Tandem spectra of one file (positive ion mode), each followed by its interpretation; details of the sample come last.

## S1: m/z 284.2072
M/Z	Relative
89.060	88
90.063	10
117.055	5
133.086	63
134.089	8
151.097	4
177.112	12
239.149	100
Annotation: [M+NH4]+ of C12H26O6; best candidate, uncertain: 3,6,9,12,15-Pentaoxaheptadecan-1-ol, CCOCCOCCOCCOCCOCCO. Class: Organooxygen compounds. (p = 0.55). Eluted at 0.5 min.
Ranked candidates for C12H26O6 [M+NH4]+: 3,6,9,12,15-Pentaoxaheptadecan-1-ol, CCOCCOCCOCCOCCOCCO (55%); other (45%)
Fragment ions: 89.060 C4H9O2+ loss of C8H21NO4; 117.055 C5H9O3+ loss of C7H21NO3; 151.097 C6H15O4+ loss of C6H15NO2; 239.149 C10H23O6+ loss of C2H7N

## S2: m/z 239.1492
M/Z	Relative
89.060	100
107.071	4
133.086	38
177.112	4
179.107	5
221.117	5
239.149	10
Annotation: [M+H]+ of C10H22O6; best candidate, uncertain: pentaethylene glycol, OCCOCCOCCOCCOCCO. Class: Organooxygen compounds. (p = 0.66). Eluted at 0.3 min.
Ranked candidates for C10H22O6 [M+H]+: pentaethylene glycol, OCCOCCOCCOCCOCCO (66%); other (34%)
Fragment ions: 89.060 C4H9O2+ loss of C6H14O4; 107.071 C4H11O3+ loss of C6H12O3; 239.149 C10H23O6+ precursor

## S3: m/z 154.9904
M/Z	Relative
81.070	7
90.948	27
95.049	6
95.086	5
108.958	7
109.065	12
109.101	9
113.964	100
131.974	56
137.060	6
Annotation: Reads as iron adduct ion (FeC4H7N2O+). (p = 0.92). Eluted at 0.5 min.

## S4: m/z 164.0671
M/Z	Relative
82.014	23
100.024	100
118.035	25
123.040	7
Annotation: Reads as magnesium adduct ion (MgC6H10N3O+). (p = 0.56). Eluted at 0.6 min.

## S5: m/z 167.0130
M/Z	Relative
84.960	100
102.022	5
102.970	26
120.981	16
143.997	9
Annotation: Reads as inorganic or metal-containing ion. (p = 0.80). Eluted at 0.5 min.

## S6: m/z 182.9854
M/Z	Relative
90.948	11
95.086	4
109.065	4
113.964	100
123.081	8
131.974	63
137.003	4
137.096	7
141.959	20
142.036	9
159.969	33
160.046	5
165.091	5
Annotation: Reads as iron adduct ion (FeC5H7N2O2+). This scan alone may not settle the call. (p = 0.92). Eluted at 0.6 min.

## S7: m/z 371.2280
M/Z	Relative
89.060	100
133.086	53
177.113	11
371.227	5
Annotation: [M+H]+ of C16H34O9; best candidate, uncertain: Octaethylene glycol, OCCOCCOCCOCCOCCOCCOCCOCCO. Class: Organooxygen compounds. (p = 0.70). Eluted at 0.3 min.
Ranked candidates for C16H34O9 [M+H]+: Octaethylene glycol, OCCOCCOCCOCCOCCOCCOCCOCCO (70%); other (30%)
Fragment ions: 89.060 C4H9O2+; 371.227 C16H35O9+ precursor

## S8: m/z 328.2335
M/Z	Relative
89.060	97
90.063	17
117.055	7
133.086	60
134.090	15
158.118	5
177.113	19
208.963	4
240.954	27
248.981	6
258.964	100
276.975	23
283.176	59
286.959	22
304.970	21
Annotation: Best ion formula, uncertain: C14H34NO7+. Class: Organooxygen compounds. This scan alone may not settle the call. (p = 0.88). Eluted at 0.5 min.
Fragment ions: 89.060 C4H9O2+; 117.055 C5H9O3+; 158.118 C8H16NO2+ loss of C6H18O5; 283.176 C12H27O7+ loss of C2H7N

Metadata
Source given for the study: environmental samples
Instrument: Q Exactive
Material: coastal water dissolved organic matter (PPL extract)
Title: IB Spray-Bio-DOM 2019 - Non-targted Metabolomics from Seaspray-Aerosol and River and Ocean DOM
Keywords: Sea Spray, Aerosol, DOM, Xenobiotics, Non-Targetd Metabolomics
